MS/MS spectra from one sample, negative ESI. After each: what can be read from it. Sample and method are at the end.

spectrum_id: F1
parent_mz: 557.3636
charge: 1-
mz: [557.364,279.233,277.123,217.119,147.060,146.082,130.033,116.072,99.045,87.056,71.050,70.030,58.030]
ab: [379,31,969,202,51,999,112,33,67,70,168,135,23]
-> Tentative formulas, best first: C29H53N2O6S- (score 0.33, explains 96%). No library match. Elutes at 9.6 min. Energy setting: 40.

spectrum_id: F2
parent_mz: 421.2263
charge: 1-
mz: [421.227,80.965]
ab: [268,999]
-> Tentatively Docusate, CCCCC(CC)COC(=O)CC(C(=O)OCC(CC)CCCC)S(=O)(=O)O (C20H38O7S, [M-H]-). This scan alone may not settle the call. Elutes at 9.3 min. Energy setting: 40.
Ranked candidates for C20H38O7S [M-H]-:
  53% Docusate, CCCCC(CC)COC(=O)CC(C(=O)OCC(CC)CCCC)S(=O)(=O)O
  10% 1,4-dioctoxy-1,4-dioxobutane-2-sulfonic acid, CCCCCCCCOC(=O)CC(C(=O)OCCCCCCCC)S(=O)(=O)O
  37% not listed
Peak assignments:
  m/z 80.965 HO3S-
  m/z 421.227 C20H37O7S- precursor

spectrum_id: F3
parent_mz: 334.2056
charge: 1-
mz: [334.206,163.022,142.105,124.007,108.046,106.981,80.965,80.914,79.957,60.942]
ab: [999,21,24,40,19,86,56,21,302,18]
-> Tentatively N-tetradecanoyl-taurine, CCCCCCCCCCCCCC(=O)NCCS(=O)(=O)O or a related isomer (C16H33NO4S, [M-H]-). Elutes at 9.1 min. Energy setting: 40.
Ranked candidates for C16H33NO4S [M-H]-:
  61% N-tetradecanoyl-taurine, CCCCCCCCCCCCCC(=O)NCCS(=O)(=O)O
  39% not listed
Peak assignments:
  m/z 80.965 HO3S-
  m/z 106.981 C2H3O3S-
  m/z 108.046 C6H6NO-
  m/z 124.007 C2H6NO3S-
  m/z 163.022 C9H7OS- (loss of C7H25NO3)
  m/z 334.206 C16H32NO4S- precursor

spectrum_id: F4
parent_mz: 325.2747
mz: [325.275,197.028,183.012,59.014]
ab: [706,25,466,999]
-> Ion C20H37O3-, likely [M-H]- of C20H38O3; structure open. Elutes at 10.0 min. Energy setting: 40.
Peak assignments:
  m/z 59.014 C2H3O2-
  m/z 325.275 C20H37O3- precursor

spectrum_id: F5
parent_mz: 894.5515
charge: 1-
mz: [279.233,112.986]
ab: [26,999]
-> Tentative composition C48H81NO12P-. Some main peaks are unassigned, so the spectrum may be mixed. Elutes at 11.3 min. Energy setting: 40.

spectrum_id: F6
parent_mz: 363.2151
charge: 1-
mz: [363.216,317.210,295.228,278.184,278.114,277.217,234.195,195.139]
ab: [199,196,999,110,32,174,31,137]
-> Tentative composition C19H32NaO5-. This ion alone may not settle the call. Elutes at 8.9 min. Energy setting: 40.
Peak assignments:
  m/z 195.139 C12H19O2- (loss of C7H13NaO3)
  m/z 277.217 C18H29O2- (loss of CH3NaO3)
  m/z 295.228 C18H31O3- (loss of CHNaO2)
  m/z 317.210 C18H30NaO3- (loss of CH2O2)
  m/z 363.216 C19H32NaO5- precursor

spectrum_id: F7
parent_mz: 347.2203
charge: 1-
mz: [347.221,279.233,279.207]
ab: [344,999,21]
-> Tentative composition C19H32NaO4-. This ion alone may not settle the call. Elutes at 10.1 min. Energy setting: 40.
Peak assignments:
  m/z 279.233 C18H31O2- (loss of CHNaO2)
  m/z 347.221 C19H32NaO4- precursor

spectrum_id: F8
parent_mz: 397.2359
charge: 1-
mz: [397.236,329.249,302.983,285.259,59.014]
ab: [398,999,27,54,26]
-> Likely the lipid FA 22:5 (C22H34O2, [M-H+HCOONa]-). This ion alone may not settle the call. Elutes at 10.1 min. Energy setting: 40.
Peak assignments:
  m/z 285.259 C21H33- (loss of C2HNaO4)
  m/z 329.249 C22H33O2- (loss of CHNaO2)
  m/z 397.236 C23H34NaO4- precursor

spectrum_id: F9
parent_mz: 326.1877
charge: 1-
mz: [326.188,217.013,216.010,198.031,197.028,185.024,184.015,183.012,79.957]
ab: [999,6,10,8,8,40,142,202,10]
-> Ion C18H29O3S-, likely [M-H]- of C18H30O3S; structure open. Class: Benzene and substituted derivatives. The selected precursor is its M+1 isotope peak. Elutes at 9.5 min. Energy setting: 40.

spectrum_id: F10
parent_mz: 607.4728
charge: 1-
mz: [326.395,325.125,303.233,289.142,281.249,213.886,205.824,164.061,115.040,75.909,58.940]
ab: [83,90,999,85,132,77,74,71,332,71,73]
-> Tentative composition C40H63O4-. Elutes at 10.0 min. Energy setting: 40.
Peak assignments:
  m/z 115.040 C5H7O3-
  m/z 281.249 C18H33O2-
  m/z 303.233 C20H31O2-

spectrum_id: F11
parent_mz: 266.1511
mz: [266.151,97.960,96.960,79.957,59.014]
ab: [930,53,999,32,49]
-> [M-H]- of C12H26O4S; probably Dodecyl sulfate, CCCCCCCCCCCCOS(=O)(=O)O or a near isomer. The selected precursor is its M+1 isotope peak. Elutes at 8.9 min. Energy setting: 40.

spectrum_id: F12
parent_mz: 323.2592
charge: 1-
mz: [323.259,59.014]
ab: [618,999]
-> Composition C20H35O3-; not identified further. This scan alone may not settle the call. Elutes at 9.8 min. Energy setting: 40.
Peak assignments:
  m/z 59.014 C2H3O2-
  m/z 323.259 C20H35O3- precursor

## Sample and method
Organism or sample type: Mus musculus
Instrument: Thermo Q Exactive HF hybrid Orbitrap
Material: brown adipose tissue
Time: 2 days
Method: negative mode, BEH C18
Treatment: cold exposure 4 C
Genotype: wild type
Dataset: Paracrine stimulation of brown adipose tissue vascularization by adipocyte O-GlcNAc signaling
